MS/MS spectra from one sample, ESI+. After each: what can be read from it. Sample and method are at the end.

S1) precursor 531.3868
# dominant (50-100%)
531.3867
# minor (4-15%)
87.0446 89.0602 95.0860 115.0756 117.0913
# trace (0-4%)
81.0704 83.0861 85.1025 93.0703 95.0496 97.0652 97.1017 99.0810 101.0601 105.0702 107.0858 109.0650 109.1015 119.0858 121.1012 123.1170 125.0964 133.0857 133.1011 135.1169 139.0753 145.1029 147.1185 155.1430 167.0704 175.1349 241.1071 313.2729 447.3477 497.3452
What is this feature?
Likely formula C27H56O8 ([M+Na]+, ion C27H56NaO8+). Class: Organooxygen compounds. This ion alone may not settle the call. Observed at 5.7 min.
Peaks:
  81.0704: C6H9+
  83.0861: C6H11+
  87.0446: C4H7O2+
  93.0703: C7H9+
  95.0496: C6H7O+
  95.0860: C7H11+
  97.0652: C6H9O+
  97.1017: C7H13+
  99.0810: C6H11O+
  101.0601: C5H9O2+
  105.0702: C8H9+
  107.0858: C8H11+
  109.0650: C7H9O+
  109.1015: C8H13+
  115.0756: C6H11O2+
  117.0913: C6H13O2+
  119.0858: C9H11+
  121.1012: C9H13+
  123.1170: C9H15+
  133.1011: C10H13+
  135.1169: C10H15+
  139.0753: C8H11O2+
  155.1430: C10H19O+
  167.0704: C9H11O3+
  531.3867: C27H56NaO8+ (precursor)

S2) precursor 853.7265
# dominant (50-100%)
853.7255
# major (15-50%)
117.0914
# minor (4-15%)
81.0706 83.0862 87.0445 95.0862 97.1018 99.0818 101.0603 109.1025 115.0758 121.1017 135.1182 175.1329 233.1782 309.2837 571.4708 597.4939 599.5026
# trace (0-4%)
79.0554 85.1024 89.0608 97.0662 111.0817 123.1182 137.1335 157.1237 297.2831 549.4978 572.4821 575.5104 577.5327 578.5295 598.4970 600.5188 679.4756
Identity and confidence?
Ion formula probably C53H98NaO6+. Observed at 7.4 min.
Peaks:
  81.0706: C6H9+
  83.0862: C6H11+
  87.0445: C4H7O2+
  95.0862: C7H11+
  97.1018: C7H13+
  101.0603: C5H9O2+
  115.0758: C6H11O2+
  117.0914: C6H13O2+
  121.1017: C9H13+
  137.1335: C10H17+
  175.1329: C9H19O3+
  572.4821: C37H64O4+•
  577.5327: C39H70NaO+
  853.7255: C53H98NaO6+ (precursor)

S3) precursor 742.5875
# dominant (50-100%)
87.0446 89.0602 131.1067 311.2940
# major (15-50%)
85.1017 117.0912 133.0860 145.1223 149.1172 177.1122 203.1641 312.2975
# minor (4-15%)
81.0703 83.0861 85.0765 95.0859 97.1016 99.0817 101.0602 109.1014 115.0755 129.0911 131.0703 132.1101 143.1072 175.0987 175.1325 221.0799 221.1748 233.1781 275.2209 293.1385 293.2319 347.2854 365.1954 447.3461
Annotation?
Fragments with one fitting formula: 149.1172 C7H17O3+, 145.1223 C8H17O2+, 143.1072 C8H15O2+, 133.0860 C6H13O3+, 131.1067 C7H15O2+, 131.0703 C6H11O3+, 129.0911 C7H13O2+, 117.0912 C6H13O2+, 115.0755 C6H11O2+, 109.1014 C8H13+, 101.0602 C5H9O2+, 97.1016 C7H13+, 95.0859 C7H11+, 89.0602 C4H9O2+, 87.0446 C4H7O2+, 85.1017 C6H13+, 83.0861 C6H11+, 81.0703 C6H9+. Observed at 6.1 min.

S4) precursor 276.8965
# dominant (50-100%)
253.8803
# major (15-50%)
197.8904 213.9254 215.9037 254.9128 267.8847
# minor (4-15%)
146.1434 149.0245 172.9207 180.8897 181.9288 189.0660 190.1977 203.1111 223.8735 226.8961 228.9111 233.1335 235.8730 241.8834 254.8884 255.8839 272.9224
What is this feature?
Likely inorganic or metal-containing ion. Observed at 8.5 min.

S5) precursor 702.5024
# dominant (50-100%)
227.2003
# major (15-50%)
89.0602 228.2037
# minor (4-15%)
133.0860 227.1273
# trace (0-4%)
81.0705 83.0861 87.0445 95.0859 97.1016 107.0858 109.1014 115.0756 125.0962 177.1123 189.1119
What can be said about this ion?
Likely CCCCCCCCCCCC(=O)OCCOCCOCCOCCOCCOCCOCCOCCOCCOCCOCCO or a close isomer (C34H68O13, [M+NH4]+). Class: Fatty Acyls. Observed at 5.4 min.
Peaks:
  89.0602: C4H9O2+
  133.0860: C6H13O3+
  227.1273: C12H19O4+
  227.2003: C14H27O2+
Ranked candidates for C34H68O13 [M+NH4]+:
  CCCCCCCCCCCC(=O)OCCOCCOCCOCCOCCOCCOCCOCCOCCOCCOCCO 73%
  not listed 27%

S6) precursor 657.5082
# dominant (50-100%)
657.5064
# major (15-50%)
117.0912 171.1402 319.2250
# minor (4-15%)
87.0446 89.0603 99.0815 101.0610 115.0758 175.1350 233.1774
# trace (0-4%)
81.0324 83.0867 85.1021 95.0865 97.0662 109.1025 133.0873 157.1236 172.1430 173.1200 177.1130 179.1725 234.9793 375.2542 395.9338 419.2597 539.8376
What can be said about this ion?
Fragments with one fitting formula: 117.0912 C6H13O2+, 115.0758 C6H11O2+, 89.0603 C4H9O2+, 87.0446 C4H7O2+. Observed at 7.2 min.

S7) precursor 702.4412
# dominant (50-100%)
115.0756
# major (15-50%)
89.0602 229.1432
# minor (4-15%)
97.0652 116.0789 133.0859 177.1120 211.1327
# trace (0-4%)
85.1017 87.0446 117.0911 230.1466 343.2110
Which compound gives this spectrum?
Ion formula probably C34H65NNaO12+. This ion alone may not settle the call. Observed at 5.6 min.
Peaks:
  89.0602: C4H9O2+
  97.0652: C6H9O+
  115.0756: C6H11O2+
  133.0859: C6H13O3+
  177.1120: C8H17O4+
  211.1327: C12H19O3+
  229.1432: C12H21O4+

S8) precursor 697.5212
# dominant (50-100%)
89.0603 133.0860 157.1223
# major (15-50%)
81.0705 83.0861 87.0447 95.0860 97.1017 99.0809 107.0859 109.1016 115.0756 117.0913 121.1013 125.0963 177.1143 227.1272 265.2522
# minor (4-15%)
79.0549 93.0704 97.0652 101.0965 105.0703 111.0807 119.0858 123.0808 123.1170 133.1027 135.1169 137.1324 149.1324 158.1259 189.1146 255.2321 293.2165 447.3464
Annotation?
Ion formula probably C36H69N6O7+. The call may need more than this one scan. Observed at 5.5 min.
Peaks:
  79.0549: C6H7+
  81.0705: C6H9+
  83.0861: C6H11+
  87.0447: C4H7O2+
  93.0704: C7H9+
  95.0860: C7H11+
  97.0652: C6H9O+
  97.1017: C7H13+
  99.0809: C6H11O+
  101.0965: C6H13O+
  105.0703: C8H9+
  107.0859: C8H11+
  109.1016: C8H13+
  111.0807: C7H11O+
  115.0756: C6H11O2+
  117.0913: C6H13O2+
  119.0858: C9H11+
  121.1013: C9H13+
  123.1170: C9H15+
  135.1169: C10H15+
  137.1324: C10H17+
  149.1324: C11H17+
  157.1223: C9H17O2+
  189.1146: C10H13N4+
  227.1272: C12H19O4+
  255.2321: C16H31O2+
  265.2522: C18H33O+
Ranked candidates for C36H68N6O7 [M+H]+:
  CC(C)CC(N)C(=O)NC(CC(C)C)C(=O)NC(CC(C)C)C(=O)NC(CC(C)C)C(=O)NC(CC(C)C)C(=O)NC(CC(C)C)C(=O)O 21%
  not listed 79%

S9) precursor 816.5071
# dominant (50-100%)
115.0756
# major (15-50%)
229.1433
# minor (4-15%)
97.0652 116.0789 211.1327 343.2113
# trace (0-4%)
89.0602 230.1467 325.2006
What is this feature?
Likely formula C42H70O14 ([M+NH4]+, ion C42H74NO14+). Observed at 5.7 min.
Peaks:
  97.0652: C6H9O+
  115.0756: C6H11O2+
  211.1327: C12H19O3+
  229.1433: C12H21O4+
  343.2113: C18H31O6+

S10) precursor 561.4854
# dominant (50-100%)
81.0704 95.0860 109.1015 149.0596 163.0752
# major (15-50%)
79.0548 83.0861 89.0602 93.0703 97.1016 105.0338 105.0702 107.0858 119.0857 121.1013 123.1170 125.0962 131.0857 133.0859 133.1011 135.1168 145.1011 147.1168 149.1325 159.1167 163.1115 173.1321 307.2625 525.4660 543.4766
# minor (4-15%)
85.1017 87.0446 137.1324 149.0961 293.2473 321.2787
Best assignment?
Ion formula probably C36H65O4+. A better scan would help confirm this. Observed at 5.4 min.
Peaks:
  79.0548: C6H7+
  81.0704: C6H9+
  83.0861: C6H11+
  85.1017: C6H13+
  87.0446: C4H7O2+
  93.0703: C7H9+
  95.0860: C7H11+
  97.1016: C7H13+
  105.0338: C7H5O+
  105.0702: C8H9+
  107.0858: C8H11+
  109.1015: C8H13+
  119.0857: C9H11+
  121.1013: C9H13+
  123.1170: C9H15+
  131.0857: C10H11+
  133.1011: C10H13+
  135.1168: C10H15+
  137.1324: C10H17+
  145.1011: C11H13+
  147.1168: C11H15+
  149.0596: C9H9O2+
  149.0961: C10H13O+
  149.1325: C11H17+
  159.1167: C12H15+
  163.0752: C10H11O2+
  163.1115: C11H15O+
  173.1321: C13H17+
  293.2473: C19H33O2+
  307.2625: C20H35O2+
  321.2787: C21H37O2+
  525.4660: C36H61O2+ loss of 2 H2O
  543.4766: C36H63O3+ loss of H2O

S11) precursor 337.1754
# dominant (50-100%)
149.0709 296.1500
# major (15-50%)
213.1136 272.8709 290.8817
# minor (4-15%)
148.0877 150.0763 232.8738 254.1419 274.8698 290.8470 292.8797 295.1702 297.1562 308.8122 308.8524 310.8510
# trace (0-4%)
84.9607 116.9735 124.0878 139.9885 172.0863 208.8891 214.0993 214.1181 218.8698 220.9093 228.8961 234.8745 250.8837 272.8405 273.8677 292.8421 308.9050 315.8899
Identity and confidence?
Candidate ion formulas, none certain: C17H25N2O5+ 0.08. Observed at 7.8 min.

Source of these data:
Source given for the study: environmental samples
Mass spectrometer: Q Exactive
Preparation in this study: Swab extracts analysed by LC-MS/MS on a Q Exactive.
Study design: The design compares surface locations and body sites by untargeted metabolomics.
Sample metadata: material: car surface swab
Project: MS Human habitat Group 3
